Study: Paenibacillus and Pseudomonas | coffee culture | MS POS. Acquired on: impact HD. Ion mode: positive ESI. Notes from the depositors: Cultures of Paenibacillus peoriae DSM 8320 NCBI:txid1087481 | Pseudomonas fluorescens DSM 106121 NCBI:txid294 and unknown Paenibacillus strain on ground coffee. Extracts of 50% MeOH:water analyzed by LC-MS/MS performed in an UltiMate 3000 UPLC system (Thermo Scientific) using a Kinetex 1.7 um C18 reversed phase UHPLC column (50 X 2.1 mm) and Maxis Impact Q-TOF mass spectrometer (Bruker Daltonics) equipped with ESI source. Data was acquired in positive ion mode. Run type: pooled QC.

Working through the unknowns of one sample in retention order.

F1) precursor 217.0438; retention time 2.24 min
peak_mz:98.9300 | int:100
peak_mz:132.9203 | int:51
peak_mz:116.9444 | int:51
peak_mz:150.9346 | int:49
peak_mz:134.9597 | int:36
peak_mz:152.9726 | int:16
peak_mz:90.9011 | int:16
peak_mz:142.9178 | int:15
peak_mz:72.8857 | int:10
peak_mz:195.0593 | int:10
Likely inorganic or metal-containing ion. (p = 0.80)

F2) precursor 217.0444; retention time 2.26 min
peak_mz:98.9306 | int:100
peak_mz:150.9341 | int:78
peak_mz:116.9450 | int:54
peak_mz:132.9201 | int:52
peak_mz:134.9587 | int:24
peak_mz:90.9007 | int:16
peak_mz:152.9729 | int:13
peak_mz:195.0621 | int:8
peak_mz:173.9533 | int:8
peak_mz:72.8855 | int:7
Likely inorganic or metal-containing ion. (p = 0.80)

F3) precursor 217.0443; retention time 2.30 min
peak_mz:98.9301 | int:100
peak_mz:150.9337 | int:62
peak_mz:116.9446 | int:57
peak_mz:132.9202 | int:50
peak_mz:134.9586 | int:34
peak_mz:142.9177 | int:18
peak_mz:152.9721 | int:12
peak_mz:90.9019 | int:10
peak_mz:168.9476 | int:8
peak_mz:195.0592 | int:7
Likely inorganic or metal-containing ion. (p = 0.80)

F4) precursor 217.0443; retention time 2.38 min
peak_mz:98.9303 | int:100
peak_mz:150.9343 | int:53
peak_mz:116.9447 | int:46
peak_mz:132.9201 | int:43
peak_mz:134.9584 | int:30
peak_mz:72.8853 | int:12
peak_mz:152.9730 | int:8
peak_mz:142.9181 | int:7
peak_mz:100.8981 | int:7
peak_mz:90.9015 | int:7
Likely inorganic or metal-containing ion. (p = 0.80)

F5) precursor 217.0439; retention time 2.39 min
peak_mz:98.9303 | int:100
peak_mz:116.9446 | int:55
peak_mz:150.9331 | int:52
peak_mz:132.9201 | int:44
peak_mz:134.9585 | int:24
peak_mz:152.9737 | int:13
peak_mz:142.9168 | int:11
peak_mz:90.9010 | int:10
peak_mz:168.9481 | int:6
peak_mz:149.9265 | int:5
Likely inorganic or metal-containing ion. (p = 0.80)

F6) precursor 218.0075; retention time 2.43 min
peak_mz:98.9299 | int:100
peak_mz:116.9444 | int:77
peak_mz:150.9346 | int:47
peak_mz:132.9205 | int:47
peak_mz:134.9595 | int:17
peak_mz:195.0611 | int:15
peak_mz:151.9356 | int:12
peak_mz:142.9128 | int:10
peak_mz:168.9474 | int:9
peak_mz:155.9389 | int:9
Likely inorganic or metal-containing ion. (p = 0.80)

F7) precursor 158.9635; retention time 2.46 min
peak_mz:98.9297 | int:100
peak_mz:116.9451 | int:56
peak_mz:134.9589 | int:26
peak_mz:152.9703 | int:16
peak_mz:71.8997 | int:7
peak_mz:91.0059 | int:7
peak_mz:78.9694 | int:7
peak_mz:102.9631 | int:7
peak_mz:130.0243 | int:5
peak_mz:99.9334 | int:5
Likely inorganic or metal-containing ion. (p = 0.80)

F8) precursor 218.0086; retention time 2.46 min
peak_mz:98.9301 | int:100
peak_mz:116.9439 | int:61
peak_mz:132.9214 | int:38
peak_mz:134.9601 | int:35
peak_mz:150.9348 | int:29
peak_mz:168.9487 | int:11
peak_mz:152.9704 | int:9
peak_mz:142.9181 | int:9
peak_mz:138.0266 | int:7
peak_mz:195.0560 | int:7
Likely inorganic or metal-containing ion. (p = 0.80)

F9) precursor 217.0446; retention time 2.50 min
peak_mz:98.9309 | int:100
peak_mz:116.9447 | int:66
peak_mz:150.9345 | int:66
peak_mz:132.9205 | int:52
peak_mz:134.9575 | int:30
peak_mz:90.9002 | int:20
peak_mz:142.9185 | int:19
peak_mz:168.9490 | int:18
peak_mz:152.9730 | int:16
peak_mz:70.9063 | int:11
Likely inorganic or metal-containing ion. (p = 0.80)

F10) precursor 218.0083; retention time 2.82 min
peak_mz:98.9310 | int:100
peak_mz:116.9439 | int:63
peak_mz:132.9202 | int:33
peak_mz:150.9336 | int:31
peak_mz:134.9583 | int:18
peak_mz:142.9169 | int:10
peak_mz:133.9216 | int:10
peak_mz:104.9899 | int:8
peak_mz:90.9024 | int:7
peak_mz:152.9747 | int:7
Likely inorganic or metal-containing ion. (p = 0.80)

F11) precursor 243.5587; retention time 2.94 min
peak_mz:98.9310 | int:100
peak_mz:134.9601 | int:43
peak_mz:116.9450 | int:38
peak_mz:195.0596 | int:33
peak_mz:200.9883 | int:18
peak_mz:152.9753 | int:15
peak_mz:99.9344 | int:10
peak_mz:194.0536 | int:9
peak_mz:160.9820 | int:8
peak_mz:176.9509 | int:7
Likely inorganic or metal-containing ion. (p = 0.80)

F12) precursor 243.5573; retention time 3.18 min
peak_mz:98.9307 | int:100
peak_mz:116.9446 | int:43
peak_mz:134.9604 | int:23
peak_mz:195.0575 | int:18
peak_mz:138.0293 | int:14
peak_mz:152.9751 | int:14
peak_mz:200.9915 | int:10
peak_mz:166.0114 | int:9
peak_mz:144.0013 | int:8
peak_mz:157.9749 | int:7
Likely inorganic or metal-containing ion. (p = 0.80)

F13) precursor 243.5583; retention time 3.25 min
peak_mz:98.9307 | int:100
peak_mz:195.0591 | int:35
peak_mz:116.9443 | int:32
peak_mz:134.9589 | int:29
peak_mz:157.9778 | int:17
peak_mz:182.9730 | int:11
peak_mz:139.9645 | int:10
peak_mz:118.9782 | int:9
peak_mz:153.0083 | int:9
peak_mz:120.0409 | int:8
Likely inorganic or metal-containing ion. (p = 0.80)

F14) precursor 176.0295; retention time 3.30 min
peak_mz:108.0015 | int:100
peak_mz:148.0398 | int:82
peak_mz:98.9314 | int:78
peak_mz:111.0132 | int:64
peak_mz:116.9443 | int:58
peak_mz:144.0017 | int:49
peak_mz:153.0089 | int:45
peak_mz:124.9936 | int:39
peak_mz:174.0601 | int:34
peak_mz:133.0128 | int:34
Precursor loses CH4O to 144.0017. Formula: undetermined. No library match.

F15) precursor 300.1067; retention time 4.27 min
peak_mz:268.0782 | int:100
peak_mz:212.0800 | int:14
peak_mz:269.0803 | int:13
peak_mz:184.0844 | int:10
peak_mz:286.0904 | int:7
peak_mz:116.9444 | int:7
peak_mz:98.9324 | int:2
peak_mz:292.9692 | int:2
Precursor loses CH4O to 268.0782. Candidate ion formulas, none certain: C17H18NO2S+ 0.36. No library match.
